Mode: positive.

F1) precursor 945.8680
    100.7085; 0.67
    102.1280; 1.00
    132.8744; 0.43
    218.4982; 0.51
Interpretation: Composition C60H114NO6+; not identified further. What was isolated is the M+1 isotope of that ion. Retention 21.2 min. Collision energy 30.

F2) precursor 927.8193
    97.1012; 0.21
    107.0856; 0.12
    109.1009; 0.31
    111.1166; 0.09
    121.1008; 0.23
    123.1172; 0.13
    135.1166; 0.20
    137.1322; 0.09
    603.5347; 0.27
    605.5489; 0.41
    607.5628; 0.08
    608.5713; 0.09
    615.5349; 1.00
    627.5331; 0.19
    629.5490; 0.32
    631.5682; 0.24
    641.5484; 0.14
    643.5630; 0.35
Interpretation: Best ion formula, uncertain: C59H108NO6+. Retention 21.2 min. Collision energy 30.

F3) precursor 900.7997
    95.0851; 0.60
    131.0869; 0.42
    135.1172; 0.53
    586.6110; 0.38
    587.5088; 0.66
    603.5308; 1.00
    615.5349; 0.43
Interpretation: Composition C57H106NO6+; not identified further. Retention 21.2 min. Collision energy 30.

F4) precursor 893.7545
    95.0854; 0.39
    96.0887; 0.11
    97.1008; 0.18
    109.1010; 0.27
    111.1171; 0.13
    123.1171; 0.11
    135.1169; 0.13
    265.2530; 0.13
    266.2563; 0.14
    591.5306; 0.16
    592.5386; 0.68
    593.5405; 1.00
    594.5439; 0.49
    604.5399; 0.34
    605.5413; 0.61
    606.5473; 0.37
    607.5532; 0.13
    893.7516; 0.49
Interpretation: Best ion formula, uncertain: C56H102NaO6+. The spectrum may be mixed. Retention 21.2 min. Collision energy 30.

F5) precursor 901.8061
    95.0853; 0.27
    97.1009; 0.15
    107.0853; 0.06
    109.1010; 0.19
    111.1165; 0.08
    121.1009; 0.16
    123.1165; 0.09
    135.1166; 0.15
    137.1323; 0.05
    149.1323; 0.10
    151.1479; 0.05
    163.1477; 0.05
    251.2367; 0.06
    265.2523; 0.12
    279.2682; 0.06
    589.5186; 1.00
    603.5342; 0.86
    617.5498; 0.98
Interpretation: Best ion formula, uncertain: C57H106NO6+. Retention 21.2 min. Collision energy 30.

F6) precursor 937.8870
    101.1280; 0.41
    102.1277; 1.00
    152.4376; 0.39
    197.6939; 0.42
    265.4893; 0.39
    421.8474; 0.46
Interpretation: Composition C58H117N2O6+; not identified further. This ion alone may not settle the call. Some main peaks are unassigned, so the spectrum may be mixed. Retention 21.2 min. Collision energy 30.

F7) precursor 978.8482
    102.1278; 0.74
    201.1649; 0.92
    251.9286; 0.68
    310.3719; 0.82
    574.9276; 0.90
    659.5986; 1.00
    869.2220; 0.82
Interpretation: Best ion formula, uncertain: C63H112NO6+. Some main peaks are unassigned, so the spectrum may be mixed. Retention 21.2 min. Collision energy 30.

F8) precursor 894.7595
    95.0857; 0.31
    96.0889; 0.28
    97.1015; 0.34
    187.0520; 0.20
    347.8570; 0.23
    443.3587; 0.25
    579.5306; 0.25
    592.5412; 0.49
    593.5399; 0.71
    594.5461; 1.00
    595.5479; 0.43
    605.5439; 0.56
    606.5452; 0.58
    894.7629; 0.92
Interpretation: Best ion formula, uncertain: C56H102NaO6+. What was isolated is the M+1 isotope of that ion. The spectrum may be mixed. Retention 21.2 min. Collision energy 30.

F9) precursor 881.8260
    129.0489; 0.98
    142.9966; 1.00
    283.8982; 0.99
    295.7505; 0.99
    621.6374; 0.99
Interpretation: Best ion formula, uncertain: C54H109N2O6+. This ion alone may not settle the call. Retention 21.2 min. Collision energy 30.

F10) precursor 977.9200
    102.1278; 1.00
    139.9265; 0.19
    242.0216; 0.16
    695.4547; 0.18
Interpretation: Best ion formula, uncertain: C61H121N2O6+. This ion alone may not settle the call. Retention 21.2 min. Collision energy 30.
Peaks:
  m/z 102.1278 C6H16N+

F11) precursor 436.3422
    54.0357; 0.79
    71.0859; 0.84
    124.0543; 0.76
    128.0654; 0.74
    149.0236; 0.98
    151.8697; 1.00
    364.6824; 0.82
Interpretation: Best ion formula, uncertain: C26H46NO4+. Some main peaks are unassigned, so the spectrum may be mixed. Retention 21.2 min. Collision energy 30.

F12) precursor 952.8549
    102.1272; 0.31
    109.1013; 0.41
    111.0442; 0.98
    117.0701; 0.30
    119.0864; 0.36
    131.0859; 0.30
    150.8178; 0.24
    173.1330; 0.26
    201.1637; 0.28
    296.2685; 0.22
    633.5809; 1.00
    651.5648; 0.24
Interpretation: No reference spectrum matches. Formula: undetermined. By mass alone: 111.0442 C6H7O2+, 109.1013 C8H13+, 102.1272 C6H16N+. The spectrum may be mixed. Retention 21.2 min. Collision energy 30.

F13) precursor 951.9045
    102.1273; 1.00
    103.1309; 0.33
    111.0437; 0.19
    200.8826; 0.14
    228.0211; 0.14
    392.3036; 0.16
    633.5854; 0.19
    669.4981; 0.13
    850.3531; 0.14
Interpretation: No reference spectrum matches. Formula: undetermined. By mass alone: 111.0437 C6H7O2+, 102.1273 C6H16N+. Retention 21.2 min. Collision energy 30.

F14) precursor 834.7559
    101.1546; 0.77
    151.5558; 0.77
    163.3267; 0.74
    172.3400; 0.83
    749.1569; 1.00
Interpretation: Best ion formula, uncertain: C52H100NO6+. A better scan would help confirm this. Some main peaks are unassigned, so the spectrum may be mixed. Retention 21.2 min. Collision energy 30.

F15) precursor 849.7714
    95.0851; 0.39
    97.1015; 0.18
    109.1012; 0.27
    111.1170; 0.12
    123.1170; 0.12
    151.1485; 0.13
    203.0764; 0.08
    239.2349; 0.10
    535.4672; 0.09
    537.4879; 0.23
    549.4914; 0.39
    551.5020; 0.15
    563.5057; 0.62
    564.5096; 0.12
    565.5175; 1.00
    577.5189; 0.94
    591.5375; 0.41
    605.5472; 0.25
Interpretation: Best ion formula, uncertain: C53H102NO6+. Retention 21.2 min. Collision energy 30.

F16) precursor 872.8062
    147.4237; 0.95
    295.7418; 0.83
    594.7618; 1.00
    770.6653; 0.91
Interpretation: Composition C56H106NO5+; not identified further. A better scan would help confirm this. Some main peaks are unassigned, so the spectrum may be mixed. Retention 21.2 min. Collision energy 30.

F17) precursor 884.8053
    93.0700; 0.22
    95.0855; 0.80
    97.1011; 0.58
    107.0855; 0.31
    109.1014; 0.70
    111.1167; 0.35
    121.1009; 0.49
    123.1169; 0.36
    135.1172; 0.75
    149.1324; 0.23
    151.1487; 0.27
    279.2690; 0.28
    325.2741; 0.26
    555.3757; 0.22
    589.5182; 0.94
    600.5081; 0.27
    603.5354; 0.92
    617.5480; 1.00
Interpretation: Ion C57H106NO5+, likely [M+NH4]+ of C57H102O5; structure open. Likely class: Glycerolipids. Retention 21.2 min. Collision energy 30.
Peaks:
  m/z 93.0700 C7H9+
  m/z 95.0855 C7H11+
  m/z 97.1011 C7H13+
  m/z 107.0855 C8H11+
  m/z 109.1014 C8H13+
  m/z 111.1167 C8H15+
  m/z 121.1009 C9H13+
  m/z 123.1169 C9H15+
  m/z 135.1172 C10H15+
  m/z 149.1324 C11H17+
  m/z 151.1487 C11H19+
  m/z 589.5182 C38H69O4+
  m/z 617.5480 C40H73O4+

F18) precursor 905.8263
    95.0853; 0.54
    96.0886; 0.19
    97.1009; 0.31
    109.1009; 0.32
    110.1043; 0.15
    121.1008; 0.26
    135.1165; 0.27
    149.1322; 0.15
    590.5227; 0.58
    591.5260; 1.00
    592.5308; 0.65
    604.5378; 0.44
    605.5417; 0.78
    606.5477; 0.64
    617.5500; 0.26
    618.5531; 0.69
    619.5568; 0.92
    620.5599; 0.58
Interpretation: Composition C56H109N2O6+; not identified further. This ion alone may not settle the call. Retention 21.2 min. Collision energy 30.
Peaks:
  m/z 95.0853 C7H11+
  m/z 97.1009 C7H13+
  m/z 109.1009 C8H13+
  m/z 121.1008 C9H13+
  m/z 135.1165 C10H15+
  m/z 149.1322 C11H17+
  m/z 617.5500 C40H73O4+
  m/z 620.5599 C39H74NO4+

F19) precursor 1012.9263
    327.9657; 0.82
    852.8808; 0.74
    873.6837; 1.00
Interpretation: Best ion formula, uncertain: C65H122NO6+. Some main peaks are unassigned, so the spectrum may be mixed. Retention 21.3 min. Collision energy 30.

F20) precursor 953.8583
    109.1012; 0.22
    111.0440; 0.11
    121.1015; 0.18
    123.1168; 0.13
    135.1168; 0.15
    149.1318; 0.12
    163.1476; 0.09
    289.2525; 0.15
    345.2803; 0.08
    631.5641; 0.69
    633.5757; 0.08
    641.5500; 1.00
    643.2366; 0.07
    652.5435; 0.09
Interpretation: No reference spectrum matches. Formula: undetermined. By mass alone: 163.1476 C12H19+, 149.1318 C11H17+, 135.1168 C10H15+, 123.1168 C9H15+, 111.0440 C6H7O2+, 109.1012 C8H13+. Retention 21.3 min. Collision energy 30.

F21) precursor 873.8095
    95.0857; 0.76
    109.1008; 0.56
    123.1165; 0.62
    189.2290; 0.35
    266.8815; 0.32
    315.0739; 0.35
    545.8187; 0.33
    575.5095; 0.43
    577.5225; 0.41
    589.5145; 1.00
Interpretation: Best ion formula, uncertain: C56H106NO5+. What was isolated is the M+1 isotope of that ion. Retention 21.3 min. Collision energy 30.

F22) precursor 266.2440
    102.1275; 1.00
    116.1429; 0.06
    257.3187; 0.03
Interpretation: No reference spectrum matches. Formula: undetermined. By mass alone: 116.1429 C7H18N+, 102.1275 C6H16N+. Retention 21.3 min. Collision energy 30.

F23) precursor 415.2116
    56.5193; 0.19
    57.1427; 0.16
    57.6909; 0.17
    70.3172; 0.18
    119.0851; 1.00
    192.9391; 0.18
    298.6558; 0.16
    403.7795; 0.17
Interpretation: Best ion formula, uncertain: C24H31O6+. Some main peaks are unassigned, so the spectrum may be mixed. Retention 21.3 min. Collision energy 30.

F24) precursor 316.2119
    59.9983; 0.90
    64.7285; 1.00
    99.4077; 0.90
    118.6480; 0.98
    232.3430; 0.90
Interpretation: Best ion formula, uncertain: C16H30NO5+. A better scan would help confirm this. Some main peaks are unassigned, so the spectrum may be mixed. Retention 21.3 min. Collision energy 30.

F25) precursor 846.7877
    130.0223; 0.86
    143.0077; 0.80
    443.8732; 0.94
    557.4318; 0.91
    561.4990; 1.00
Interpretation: Best ion formula, uncertain: C54H104NO5+. A better scan would help confirm this. Some main peaks are unassigned, so the spectrum may be mixed. Retention 21.3 min. Collision energy 30.

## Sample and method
Organism or sample type: Caenorhabditis elegans
Acquired on: Thermo Orbitrap ID-X Tribrid
Study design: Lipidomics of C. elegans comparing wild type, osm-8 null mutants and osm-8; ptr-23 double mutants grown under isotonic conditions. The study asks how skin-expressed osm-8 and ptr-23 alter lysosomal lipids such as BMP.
Material: whole worms (day 1 adults)
Time: day 1 adult
Method: positive mode lipidomics, C18
Medium: NGM plates with OP50, 51 mM NaCl
Genotype: wild type
Title: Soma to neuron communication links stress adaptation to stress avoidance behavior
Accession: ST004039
